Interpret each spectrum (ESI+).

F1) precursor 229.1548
58.066:63[C3H8N+] 59.069:7 70.066:11[C4H8N+] 71.050:12[C4H7O+] 72.082:7[C4H10N+] 74.061:9[C3H8NO+] 83.050:6[C5H7O+] 84.081:16[C5H10N+] 85.066:5[C5H9O+] 94.066:5[C6H8N+] 96.045:13[C5H6NO+] 98.097:10[C6H12N+] 99.081:39[C6H11O+] 109.076:5[C6H9N2+] 112.076:16[C6H10NO+] 112.112:6[C7H14N+] 126.092:6[C7H12NO+] 140.107:9[C8H14NO+] 141.128:8[C9H17O+] 154.123:6[C9H16NO+] 156.122:5 157.089:5 169.097:23[C8H13N2O2+] 169.117:8 169.134:5[C9H17N2O+] 172.112:100 186.128:7 187.108:14 196.121:4 197.092:7 198.103:7 199.144:8 199.163:5 211.143:9 214.147:5 229.154:76[precursor]
Call: The ion is C11H21N2O3+. Another ion of the same compound would help confirm this. The spectrum may be mixed. RT 4.4 min. Collision energy 40.

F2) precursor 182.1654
55.055:6[C4H7+] 56.050:20[C3H6N+] 58.066:70[C3H8N+] 70.066:36[C4H8N+] 72.082:8[C4H10N+] 73.077:9[C3H9N2+] 82.066:20[C5H8N+] 83.050:21 84.081:20[C5H10N+] 85.077:8[C4H9N2+] 93.070:6[C7H9+] 94.066:8[C6H8N+] 96.081:23[C6H10N+] 98.061:7 98.097:11[C6H12N+] 107.086:6[C8H11+] 108.081:12[C7H10N+] 110.097:100[C7H12N+] 113.108:13[C6H13N2+] 121.089:7 122.097:15 123.092:8[C7H11N2+] 124.076:19 124.112:12[C8H14N+] 125.097:14 125.108:53[C7H13N2+] 136.076:6 136.112:6[C9H14N+] 137.107:7[C8H13N2+] 140.071:8 140.107:35 149.084:8 153.139:16[C9H17N2+] 164.107:43 165.139:53[C10H17N2+] 182.166:19[precursor]
Call: C10H20N3+; most likely C10H19N3 as [M+H]+. No structure assigned. The spectrum may be mixed. RT 4.4 min. Collision energy 40.

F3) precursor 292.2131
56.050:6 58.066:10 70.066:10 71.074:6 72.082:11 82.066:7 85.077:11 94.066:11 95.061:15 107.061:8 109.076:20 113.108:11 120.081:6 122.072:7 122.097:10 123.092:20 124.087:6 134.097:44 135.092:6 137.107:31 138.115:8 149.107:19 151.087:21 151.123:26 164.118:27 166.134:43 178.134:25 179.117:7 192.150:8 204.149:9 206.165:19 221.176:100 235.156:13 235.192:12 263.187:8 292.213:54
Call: Small ions: 137.107 C8H13N2+, 124.087 C6H10N3+, 123.092 C7H11N2+, 122.072 C6H8N3+, 113.108 C6H13N2+, 109.076 C6H9N2+, 107.061 C6H7N2+, 95.061 C5H7N2+, 85.077 C4H9N2+, 82.066 C5H8N+, 72.082 C4H10N+, 70.066 C4H8N+, 58.066 C3H8N+. The spectrum may be mixed. RT 4.4 min. Collision energy 40.

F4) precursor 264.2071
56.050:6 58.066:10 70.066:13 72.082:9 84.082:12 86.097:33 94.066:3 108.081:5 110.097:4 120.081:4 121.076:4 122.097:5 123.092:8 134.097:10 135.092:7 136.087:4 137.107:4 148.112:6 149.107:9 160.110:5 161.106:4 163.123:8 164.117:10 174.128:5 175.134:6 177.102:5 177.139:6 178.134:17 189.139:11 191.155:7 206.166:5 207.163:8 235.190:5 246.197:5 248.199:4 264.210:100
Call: Small ions: 123.092 C7H11N2+, 121.076 C7H9N2+, 110.097 C7H12N+, 108.081 C7H10N+, 94.066 C6H8N+, 86.097 C5H12N+, 84.082 C5H10N+, 72.082 C4H10N+, 70.066 C4H8N+. The spectrum may be mixed. RT 4.4 min. Collision energy 40.

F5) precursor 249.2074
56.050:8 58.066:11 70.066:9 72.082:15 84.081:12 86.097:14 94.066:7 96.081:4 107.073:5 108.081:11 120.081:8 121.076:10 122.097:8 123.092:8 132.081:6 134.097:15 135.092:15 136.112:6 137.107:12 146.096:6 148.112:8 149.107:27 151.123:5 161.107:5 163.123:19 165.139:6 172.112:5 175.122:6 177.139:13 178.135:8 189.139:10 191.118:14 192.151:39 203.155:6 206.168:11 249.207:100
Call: Small ions: 136.112 C9H14N+, 132.081 C9H10N+, 123.092 C7H11N2+, 121.076 C7H9N2+, 108.081 C7H10N+, 96.081 C6H10N+, 94.066 C6H8N+, 86.097 C5H12N+, 84.081 C5H10N+, 72.082 C4H10N+, 70.066 C4H8N+, 58.066 C3H8N+. The spectrum may be mixed. RT 4.4 min. Collision energy 40.

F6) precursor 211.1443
56.050:16[C3H6N+] 58.066:80[C3H8N+] 70.066:83[C4H8N+] 72.082:13[C4H10N+] 81.071:9[C6H9+] 83.050:9[C5H7O+] 84.081:44[C5H10N+] 94.066:11[C6H8N+] 96.081:14[C6H10N+] 98.097:12[C6H12N+] 107.086:15[C8H11+] 108.081:15[C7H10N+] 109.102:8[C8H13+] 110.097:35[C7H12N+] 111.081:49[C7H11O+] 122.097:9 124.112:48[C8H14N+] 125.096:100[C8H13O+] 126.091:9[C7H12NO+] 135.091:9 136.076:8[C8H10NO+] 136.112:14[C9H14N+] 138.092:10[C8H12NO+] 140.107:17[C8H14NO+] 142.123:21[C8H16NO+] 150.128:60[C10H16N+] 151.111:12 154.123:45[C9H16NO+] 154.142:14 164.107:8[C10H14NO+] 168.138:99[C10H18NO+] 179.118:9 193.134:22[C11H17N2O+] 193.170:58 194.154:46 211.144:84[precursor]
Call: C11H19N2O2+; most likely C11H18N2O2 as [M+H]+. No structure assigned. The spectrum may be mixed. RT 4.4 min. Collision energy 40.

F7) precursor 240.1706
56.050:12[C3H6N+] 58.066:69[C3H8N+] 70.066:32[C4H8N+] 71.050:33[C4H7O+] 72.082:21[C4H10N+] 82.066:11[C5H8N+] 84.081:21[C5H10N+] 85.077:17[C4H9N2+] 96.081:11[C6H10N+] 98.061:9[C5H8NO+] 98.097:11[C6H12N+] 99.081:14[C6H11O+] 99.092:8[C5H11N2+] 108.081:14[C7H10N+] 109.077:10[C6H9N2+] 110.097:12[C7H12N+] 111.081:7[C7H11O+] 123.092:11[C7H11N2+] 124.112:9[C8H14N+] 125.096:8[C8H13O+] 125.108:13[C7H13N2+] 126.102:8 128.118:8[C6H14N3+] 137.107:11[C8H13N2+] 138.091:14[C8H12NO+] 142.159:8[C9H20N+] 149.107:11[C9H13N2+] 165.102:8 166.133:9 180.102:15[C10H14NO2+] 180.150:10[C10H18N3+] 183.160:10 196.169:9 208.144:46 222.162:9[C12H20N3O+] 240.171:100[precursor]
Call: Best ion formula, uncertain: C12H22N3O2+. Another ion of the same compound would help confirm this. The spectrum may be mixed. RT 4.4 min. Collision energy 40.

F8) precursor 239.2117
56.050:11[C3H6N+] 58.066:100[C3H8N+] 70.066:26[C4H8N+] 71.050:9[C4H7O+] 72.082:15[C4H10N+] 82.066:8[C5H8N+] 83.050:9[C5H7O+] 84.082:43[C5H10N+] 85.077:24[C4H9N2+] 86.097:8[C5H12N+] 98.097:18[C6H12N+] 99.092:10[C5H11N2+] 108.081:10[C7H10N+] 110.097:8[C7H12N+] 113.108:10[C6H13N2+] 121.102:9[C9H13+] 122.097:12 123.092:8[C7H11N2+] 124.112:12[C8H14N+] 125.096:28[C8H13O+] 135.092:8 136.112:8[C9H14N+] 137.107:15[C8H13N2+] 138.092:8[C8H12NO+] 138.128:10[C9H16N+] 139.112:14[C9H15O+] 140.107:8[C8H14NO+] 164.144:12[C11H18N+] 167.116:10 171.124:10 178.159:10 179.118:18 179.154:8[C11H19N2+] 182.138:9 182.154:49 239.213:94[precursor]
Call: Best ion formula, uncertain: C14H27N2O+. This spectrum alone may not be enough to confirm it. The spectrum may be mixed. RT 4.4 min. Collision energy 40.

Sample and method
Organism: Mus musculus
Acquired on: Thermo Q Exactive Plus Orbitrap
Treatment: transverse aortic constriction
Material: heart
Method: positive ion mode, reversed phase C18
Time: 8 weeks post-surgery
Genotype: Fgf21 floxed control (wild type)
Sample: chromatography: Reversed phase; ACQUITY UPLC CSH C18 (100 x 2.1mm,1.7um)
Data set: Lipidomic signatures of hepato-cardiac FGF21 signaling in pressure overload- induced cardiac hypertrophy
